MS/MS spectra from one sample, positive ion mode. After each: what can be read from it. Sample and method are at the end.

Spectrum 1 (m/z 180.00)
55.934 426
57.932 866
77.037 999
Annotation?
Likely inorganic or metal-containing ion. This scan alone may not settle the call. Estimated probability 0.78. Elutes at 9.7 min.

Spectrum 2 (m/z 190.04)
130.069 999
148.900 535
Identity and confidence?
Likely inorganic or metal-containing ion. This scan alone may not settle the call. Estimated probability 0.78. Elutes at 9.7 min.

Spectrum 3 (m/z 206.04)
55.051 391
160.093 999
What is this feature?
Likely inorganic or metal-containing ion. This scan alone may not settle the call. Estimated probability 0.78. Elutes at 9.7 min.

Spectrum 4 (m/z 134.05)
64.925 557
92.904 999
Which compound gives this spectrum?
Likely inorganic or metal-containing ion. This scan alone may not settle the call. Estimated probability 0.78. Elutes at 9.7 min.

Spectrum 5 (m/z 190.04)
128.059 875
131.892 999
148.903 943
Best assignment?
Likely inorganic or metal-containing ion. This scan alone may not settle the call. Estimated probability 0.78. Elutes at 9.7 min.

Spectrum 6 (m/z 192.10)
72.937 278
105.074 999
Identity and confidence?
Likely inorganic or metal-containing ion. This scan alone may not settle the call. Estimated probability 0.78. Elutes at 9.7 min.

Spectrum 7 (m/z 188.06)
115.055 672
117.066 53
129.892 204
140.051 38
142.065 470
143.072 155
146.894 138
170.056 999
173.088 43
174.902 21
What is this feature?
Likely inorganic or metal-containing ion. This scan alone may not settle the call. Estimated probability 0.78. Elutes at 9.8 min.

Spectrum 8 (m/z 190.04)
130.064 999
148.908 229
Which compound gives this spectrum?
Likely inorganic or metal-containing ion. This scan alone may not settle the call. Estimated probability 0.78. Elutes at 9.8 min.

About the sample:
Organism: Mus musculus
Mass spectrometer: ABI Sciex 5600 TripleTOF
This injection: treatment: none (chow diet); material: serum; genotype: wild type; chromatography: Reversed phase; ACQUITY UPLC BEH C18 (100 x 2.1mm,1.7um)
Data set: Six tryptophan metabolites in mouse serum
